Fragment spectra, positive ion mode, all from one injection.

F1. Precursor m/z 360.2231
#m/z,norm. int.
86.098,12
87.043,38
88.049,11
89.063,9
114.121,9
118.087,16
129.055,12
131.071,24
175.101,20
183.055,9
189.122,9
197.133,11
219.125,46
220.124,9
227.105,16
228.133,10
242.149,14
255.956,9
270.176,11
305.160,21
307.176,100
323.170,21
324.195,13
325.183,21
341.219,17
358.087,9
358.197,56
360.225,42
Low-mass fragments fit 118.087 C5H12NO2+, 87.043 C4H7O2+. RT = 2.2 min

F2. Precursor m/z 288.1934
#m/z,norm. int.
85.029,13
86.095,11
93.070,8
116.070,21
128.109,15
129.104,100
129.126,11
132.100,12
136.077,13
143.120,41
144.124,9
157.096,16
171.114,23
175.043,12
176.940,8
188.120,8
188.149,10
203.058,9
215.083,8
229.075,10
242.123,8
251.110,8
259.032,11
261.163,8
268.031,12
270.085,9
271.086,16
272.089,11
Tentative composition C13H26N3O4+. A better scan would help confirm this. Some main peaks are unassigned, so the spectrum may be mixed. RT = 2.3 min

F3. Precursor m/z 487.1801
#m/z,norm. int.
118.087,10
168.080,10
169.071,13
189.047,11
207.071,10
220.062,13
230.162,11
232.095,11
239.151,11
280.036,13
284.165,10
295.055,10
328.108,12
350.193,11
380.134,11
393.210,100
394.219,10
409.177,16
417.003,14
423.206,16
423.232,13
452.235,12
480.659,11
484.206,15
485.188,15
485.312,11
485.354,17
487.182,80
Tentative composition C22H31O12+. This ion alone may not settle the call. Some main peaks are unassigned, so the spectrum may be mixed. RT = 2.3 min

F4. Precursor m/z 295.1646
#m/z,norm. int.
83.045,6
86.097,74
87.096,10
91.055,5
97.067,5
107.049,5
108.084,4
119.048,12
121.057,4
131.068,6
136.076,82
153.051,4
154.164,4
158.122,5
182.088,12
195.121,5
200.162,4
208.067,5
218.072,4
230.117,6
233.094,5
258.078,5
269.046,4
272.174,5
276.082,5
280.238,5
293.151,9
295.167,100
Low-mass fragments fit 136.076 C8H10NO+, 91.055 C7H7+. RT = 2.3 min

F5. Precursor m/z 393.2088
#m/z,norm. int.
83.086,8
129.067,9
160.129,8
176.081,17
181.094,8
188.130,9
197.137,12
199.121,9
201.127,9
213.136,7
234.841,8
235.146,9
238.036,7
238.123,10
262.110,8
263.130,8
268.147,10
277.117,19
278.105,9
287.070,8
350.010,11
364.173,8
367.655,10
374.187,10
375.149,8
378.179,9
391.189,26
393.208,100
Low-mass fragments fit 83.086 C6H11+. RT = 2.3 min

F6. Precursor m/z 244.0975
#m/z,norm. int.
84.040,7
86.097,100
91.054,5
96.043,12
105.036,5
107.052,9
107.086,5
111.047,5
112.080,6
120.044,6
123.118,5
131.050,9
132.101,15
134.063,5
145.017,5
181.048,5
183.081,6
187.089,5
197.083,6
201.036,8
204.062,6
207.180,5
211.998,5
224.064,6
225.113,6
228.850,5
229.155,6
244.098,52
Main product ions: 132.101 C6H14NO2+, 96.043 C5H6NO+, 86.097 C5H12N+. [M+Na]+ of C9H19NO3S; best candidate, uncertain: CAPS, O=S(=O)(O)CCCNC1CCCCC1. Estimated probability 0.68. RT = 2.3 min.
Structure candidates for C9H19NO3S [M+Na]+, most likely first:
68% CAPS, O=S(=O)(O)CCCNC1CCCCC1
32% something else

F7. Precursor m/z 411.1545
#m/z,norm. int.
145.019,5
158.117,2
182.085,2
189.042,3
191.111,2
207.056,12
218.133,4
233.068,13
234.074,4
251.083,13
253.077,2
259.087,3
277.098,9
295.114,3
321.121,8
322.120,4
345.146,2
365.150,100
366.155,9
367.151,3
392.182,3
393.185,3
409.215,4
C22H23N2O6+; most likely C22H22N2O6 as [M+H]+. No structure assigned. A better scan would help confirm this. Estimated probability 0.74. RT = 2.3 min.
Structure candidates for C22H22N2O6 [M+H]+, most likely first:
14% COc1cccc(C2NC(Cc3ccccc3)(C(=O)O)C3C(=O)N(C)C(=O)C23)c1O
13% CCC1(C(=O)O)NC(c2cccc(OC)c2O)C2C(=O)N(c3ccccc3)C(=O)C21
3% COc1cccc(C2NC(C)(C(=O)O)C3C(=O)N(Cc4ccccc4)C(=O)C23)c1O
3% COc1ccc(C2NC(C)(C(=O)O)C3C(=O)N(Cc4ccccc4)C(=O)C23)c(O)c1
67% something else

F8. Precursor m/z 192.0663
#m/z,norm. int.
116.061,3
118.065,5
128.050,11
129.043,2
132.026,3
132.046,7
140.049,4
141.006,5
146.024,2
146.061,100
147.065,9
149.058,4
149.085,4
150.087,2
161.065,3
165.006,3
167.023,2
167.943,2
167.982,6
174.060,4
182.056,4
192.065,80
The ion is C10H10NO3+. A better scan would help confirm this. RT = 2.4 min

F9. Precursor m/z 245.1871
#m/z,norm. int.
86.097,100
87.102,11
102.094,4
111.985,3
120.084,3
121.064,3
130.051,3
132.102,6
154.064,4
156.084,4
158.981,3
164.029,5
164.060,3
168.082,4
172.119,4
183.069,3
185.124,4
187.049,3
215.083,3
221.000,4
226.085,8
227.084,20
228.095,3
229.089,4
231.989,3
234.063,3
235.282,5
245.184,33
Peaks explained: 132.102 C6H14NO2+, 86.097 C5H12N+. C12H25N2O3+; most likely C12H24N2O3 as [M+H]+. No structure assigned. Estimated probability 0.87. RT = 2.4 min.
Structure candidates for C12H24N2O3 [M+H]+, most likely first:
25% Leucylleucine, CC(C)CC(N)C(=O)NC(CC(C)C)C(=O)O
5% 2-[[(2S)-2-amino-4-methylpentanoyl]amino]hexanoic acid, CCCCC(NC(=O)C(N)CC(C)C)C(=O)O
4% H-Leu-Ile-OH, CCC(C)C(NC(=O)C(N)CC(C)C)C(=O)O
66% something else

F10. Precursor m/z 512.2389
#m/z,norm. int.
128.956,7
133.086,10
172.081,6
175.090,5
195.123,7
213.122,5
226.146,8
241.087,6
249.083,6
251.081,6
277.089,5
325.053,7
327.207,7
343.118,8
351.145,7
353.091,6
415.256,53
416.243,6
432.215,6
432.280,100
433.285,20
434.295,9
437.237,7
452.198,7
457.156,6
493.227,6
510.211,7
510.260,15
Tentative composition C18H42NO13S+. A better scan would help confirm this. RT = 2.4 min

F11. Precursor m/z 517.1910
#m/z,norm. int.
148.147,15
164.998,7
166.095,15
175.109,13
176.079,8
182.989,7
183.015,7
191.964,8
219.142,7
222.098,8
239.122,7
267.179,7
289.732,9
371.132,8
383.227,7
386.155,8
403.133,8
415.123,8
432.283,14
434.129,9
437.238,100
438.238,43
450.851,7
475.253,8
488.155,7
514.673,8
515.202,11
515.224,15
Tentative composition C18H38NaO13S+. This ion alone may not settle the call. Some main peaks are unassigned, so the spectrum may be mixed. RT = 2.4 min

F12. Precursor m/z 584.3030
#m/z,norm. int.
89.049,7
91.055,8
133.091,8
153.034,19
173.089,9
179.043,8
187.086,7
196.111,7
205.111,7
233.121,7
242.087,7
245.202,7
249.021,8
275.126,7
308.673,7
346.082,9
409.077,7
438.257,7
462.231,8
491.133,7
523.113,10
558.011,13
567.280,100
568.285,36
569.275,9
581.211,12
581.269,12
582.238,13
Low-mass fragments fit 91.055 C7H7+. RT = 2.4 min

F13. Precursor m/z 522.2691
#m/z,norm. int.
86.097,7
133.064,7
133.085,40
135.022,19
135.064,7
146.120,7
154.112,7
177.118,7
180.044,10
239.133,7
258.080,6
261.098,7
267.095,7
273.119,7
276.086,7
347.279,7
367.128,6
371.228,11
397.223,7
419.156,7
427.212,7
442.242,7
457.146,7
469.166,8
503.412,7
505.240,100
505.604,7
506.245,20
Main product ions: 505.240 C27H37O9+, 442.242 C22H36NO8+, 427.212 C25H31O6+. Tentative composition C27H40NO9+. Estimated probability 0.60. RT = 2.4 min.
Structure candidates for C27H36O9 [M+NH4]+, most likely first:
15% CCCCCCC1C2C(=O)C(=CC1C(O)C(=O)C(O)CCC)C(C)(C(=O)OC)CC1=C2C(=O)OC1=O
85% something else

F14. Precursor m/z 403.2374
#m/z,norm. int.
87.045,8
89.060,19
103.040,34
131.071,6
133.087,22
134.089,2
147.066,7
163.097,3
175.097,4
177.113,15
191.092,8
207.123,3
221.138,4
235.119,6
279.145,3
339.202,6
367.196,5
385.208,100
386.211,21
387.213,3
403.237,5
Probably not a sample metabolite as such: magnesium adduct ion, MgC14H36N4O6Na+. Estimated probability 0.73. RT = 2.5 min

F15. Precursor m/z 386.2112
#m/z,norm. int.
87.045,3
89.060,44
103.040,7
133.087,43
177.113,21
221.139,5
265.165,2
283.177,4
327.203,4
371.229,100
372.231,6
Probably not a sample metabolite as such: magnesium adduct ion, MgC13H34N2O9+. A better scan would help confirm this. Estimated probability 0.71. RT = 2.5 min

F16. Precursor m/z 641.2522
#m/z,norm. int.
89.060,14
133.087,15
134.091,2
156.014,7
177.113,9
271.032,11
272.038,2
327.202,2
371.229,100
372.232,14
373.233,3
Low-mass fragments fit 89.060 C4H9O2+. RT = 2.5 min

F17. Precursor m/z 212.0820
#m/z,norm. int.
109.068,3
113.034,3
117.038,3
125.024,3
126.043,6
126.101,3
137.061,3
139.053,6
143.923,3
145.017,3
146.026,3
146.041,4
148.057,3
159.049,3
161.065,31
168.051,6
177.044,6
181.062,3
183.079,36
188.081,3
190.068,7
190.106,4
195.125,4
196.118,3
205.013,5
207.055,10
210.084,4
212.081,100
Tentative composition C12H10N3O+. RT = 2.5 min

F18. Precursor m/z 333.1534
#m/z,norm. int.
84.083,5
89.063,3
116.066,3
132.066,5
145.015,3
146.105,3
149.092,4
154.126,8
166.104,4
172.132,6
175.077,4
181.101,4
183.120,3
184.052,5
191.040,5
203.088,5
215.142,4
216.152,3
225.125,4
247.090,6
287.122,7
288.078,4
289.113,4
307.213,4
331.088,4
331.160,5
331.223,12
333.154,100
Low-mass fragments fit 149.092 C5H13N2O3+, 132.066 C5H10NO3+. RT = 2.5 min

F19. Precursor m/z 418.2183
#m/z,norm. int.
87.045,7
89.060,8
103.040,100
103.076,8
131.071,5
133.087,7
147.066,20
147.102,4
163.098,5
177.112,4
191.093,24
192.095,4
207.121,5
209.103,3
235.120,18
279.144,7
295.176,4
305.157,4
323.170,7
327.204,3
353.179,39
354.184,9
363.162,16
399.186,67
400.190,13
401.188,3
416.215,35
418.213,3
Low-mass fragments fit 103.076 C5H11O2+, 103.040 C4H7O3+, 89.060 C4H9O2+. RT = 2.5 min

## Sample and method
Sample origin: Homo sapiens
Instrument: maXis
Study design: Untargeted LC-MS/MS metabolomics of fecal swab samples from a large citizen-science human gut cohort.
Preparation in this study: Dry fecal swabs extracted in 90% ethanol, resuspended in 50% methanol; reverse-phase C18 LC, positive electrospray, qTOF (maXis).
Material: feces
Extract: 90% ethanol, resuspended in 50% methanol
Clinical group: unhealthy (not otherwise specified)
Data set: AmericanGut3K dataset
